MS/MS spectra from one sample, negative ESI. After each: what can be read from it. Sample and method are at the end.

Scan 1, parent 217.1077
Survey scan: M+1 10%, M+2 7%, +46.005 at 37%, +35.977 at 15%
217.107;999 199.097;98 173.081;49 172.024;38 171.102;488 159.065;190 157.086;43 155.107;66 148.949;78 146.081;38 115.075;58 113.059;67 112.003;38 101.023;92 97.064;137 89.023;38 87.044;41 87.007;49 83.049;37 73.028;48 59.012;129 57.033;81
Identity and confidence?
Tentative composition C10H17O5-. Another ion of the same compound would help confirm this. Retention 1.0 min. Collision energy 21.5.

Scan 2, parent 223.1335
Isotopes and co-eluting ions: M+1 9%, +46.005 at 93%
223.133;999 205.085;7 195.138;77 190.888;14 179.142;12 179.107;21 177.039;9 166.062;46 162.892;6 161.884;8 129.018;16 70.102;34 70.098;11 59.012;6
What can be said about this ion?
Composition C13H19O3-; not identified further. This scan alone may not settle the call. Retention 1.1 min. Collision energy 21.5.

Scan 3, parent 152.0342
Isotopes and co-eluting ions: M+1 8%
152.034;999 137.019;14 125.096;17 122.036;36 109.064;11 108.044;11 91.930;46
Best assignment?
Mass differences fit CO2 to 108.044. Retention 1.1 min. Collision energy 21.5.

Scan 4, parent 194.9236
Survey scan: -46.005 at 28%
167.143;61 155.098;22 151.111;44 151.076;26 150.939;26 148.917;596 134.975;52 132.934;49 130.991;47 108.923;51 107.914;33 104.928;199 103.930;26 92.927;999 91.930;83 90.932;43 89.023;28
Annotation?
Likely inorganic or metal-containing ion. Retention 1.2 min. Collision energy 21.5.

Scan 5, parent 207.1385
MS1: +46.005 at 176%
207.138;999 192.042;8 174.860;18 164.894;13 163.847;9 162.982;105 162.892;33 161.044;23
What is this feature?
Likely inorganic or metal-containing ion. Retention 1.2 min. Collision energy 21.5.

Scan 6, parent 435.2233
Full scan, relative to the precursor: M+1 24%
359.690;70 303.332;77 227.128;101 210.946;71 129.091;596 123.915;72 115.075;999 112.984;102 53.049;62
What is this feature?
Tentative composition C20H35O10-. Retention 1.2 min. Collision energy 21.5.

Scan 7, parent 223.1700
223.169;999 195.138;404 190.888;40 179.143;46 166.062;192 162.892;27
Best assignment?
Tentative composition C14H23O2-. The spectrum may be mixed. Retention 1.2 min. Collision energy 21.5.
Annotated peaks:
- m/z 223.169 C14H23O2- (precursor)
- m/z 195.138 C12H19O2- (C2H4 lost)
- m/z 179.143 C12H19O- (C2H4O lost)

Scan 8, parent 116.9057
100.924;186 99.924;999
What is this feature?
Likely inorganic or metal-containing ion. This scan alone may not settle the call. The spectrum may be mixed. Retention 1.5 min. Collision energy 21.5.

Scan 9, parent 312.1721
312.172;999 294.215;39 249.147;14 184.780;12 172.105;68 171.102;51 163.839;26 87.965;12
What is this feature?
Tentative composition C17H27O3S-. What was isolated is the M+1 isotope of that ion. The spectrum may be mixed. Retention 1.5 min. Collision energy 21.5.

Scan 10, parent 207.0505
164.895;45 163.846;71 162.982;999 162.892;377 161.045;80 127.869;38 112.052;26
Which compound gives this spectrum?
Likely inorganic or metal-containing ion. The spectrum may be mixed. Retention 1.5 min. Collision energy 21.5.

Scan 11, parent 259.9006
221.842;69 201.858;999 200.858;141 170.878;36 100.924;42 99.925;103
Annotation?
Likely inorganic or metal-containing ion. Retention 1.6 min. Collision energy 21.5.

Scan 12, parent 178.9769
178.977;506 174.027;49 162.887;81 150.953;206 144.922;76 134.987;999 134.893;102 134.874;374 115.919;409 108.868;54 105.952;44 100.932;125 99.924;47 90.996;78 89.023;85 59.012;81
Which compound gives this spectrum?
Likely inorganic or metal-containing ion. The spectrum may be mixed. Retention 1.6 min. Collision energy 21.5.

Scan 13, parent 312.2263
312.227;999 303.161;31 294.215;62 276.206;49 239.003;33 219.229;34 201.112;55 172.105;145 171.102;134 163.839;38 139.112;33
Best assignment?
Composition C18H31O4-; not identified further. What was isolated is the M+1 isotope of that ion. The spectrum may be mixed. Retention 1.6 min. Collision energy 21.5.

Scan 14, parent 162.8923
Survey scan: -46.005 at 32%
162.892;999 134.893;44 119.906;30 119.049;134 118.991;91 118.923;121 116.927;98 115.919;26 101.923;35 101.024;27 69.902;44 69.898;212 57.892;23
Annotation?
Likely inorganic or metal-containing ion. Retention 1.7 min. Collision energy 21.5.

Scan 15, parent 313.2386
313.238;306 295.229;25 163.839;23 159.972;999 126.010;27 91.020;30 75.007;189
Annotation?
Likely formula C18H34O4 ([M-H]-, ion C18H33O4-). Much of the strong signal is not assigned to this ion. The spectrum may be mixed. Retention 1.7 min. Collision energy 21.5.

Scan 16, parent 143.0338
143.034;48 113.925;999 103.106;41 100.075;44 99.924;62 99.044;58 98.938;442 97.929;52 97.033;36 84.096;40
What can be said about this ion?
Likely inorganic or metal-containing ion. The spectrum may be mixed. Retention 1.8 min. Collision energy 21.5.

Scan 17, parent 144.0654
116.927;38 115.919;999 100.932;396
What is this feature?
Likely inorganic or metal-containing ion. Retention 1.8 min. Collision energy 21.5.

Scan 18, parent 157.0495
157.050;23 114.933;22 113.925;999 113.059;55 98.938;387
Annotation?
Likely inorganic or metal-containing ion. The spectrum may be mixed. Retention 1.8 min. Collision energy 21.5.

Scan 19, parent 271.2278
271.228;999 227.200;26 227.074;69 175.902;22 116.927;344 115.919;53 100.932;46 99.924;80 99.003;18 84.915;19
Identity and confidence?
Likely inorganic or metal-containing ion. The spectrum may be mixed. Retention 1.9 min. Collision energy 21.5.

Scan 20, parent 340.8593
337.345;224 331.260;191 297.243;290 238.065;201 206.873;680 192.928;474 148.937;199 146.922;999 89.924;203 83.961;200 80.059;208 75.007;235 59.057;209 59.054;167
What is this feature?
Likely inorganic or metal-containing ion. Retention 2.0 min. Collision energy 21.5.

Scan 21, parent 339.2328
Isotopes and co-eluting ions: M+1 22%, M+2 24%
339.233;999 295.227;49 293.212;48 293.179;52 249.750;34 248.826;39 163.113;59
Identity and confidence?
Tentatively 2,2`-Methylenebis(6-tert-butyl-p-cresol), Cc1cc(Cc2cc(C)cc(C(C)(C)C)c2O)c(O)c(C(C)(C)C)c1 (C23H32O2, [M-H]-). Retention 2.0 min. Collision energy 21.5.

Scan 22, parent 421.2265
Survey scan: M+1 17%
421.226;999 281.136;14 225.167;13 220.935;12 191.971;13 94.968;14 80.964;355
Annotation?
Tentatively Docusate, CCCCC(CC)COC(=O)CC(C(=O)OCC(CC)CCCC)S(=O)(=O)O (C20H38O7S, [M-H]-). Retention 2.0 min. Collision energy 21.5.

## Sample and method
Sample origin: Solanum lycopersicum
Mass spectrometer: Thermo Q Exactive Plus Orbitrap
Method: C30 reversed phase, negative mode
Treatment: control (no waterlogging)
Extract: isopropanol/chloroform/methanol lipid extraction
Material: roots
Strain: Moneymaker
Sample: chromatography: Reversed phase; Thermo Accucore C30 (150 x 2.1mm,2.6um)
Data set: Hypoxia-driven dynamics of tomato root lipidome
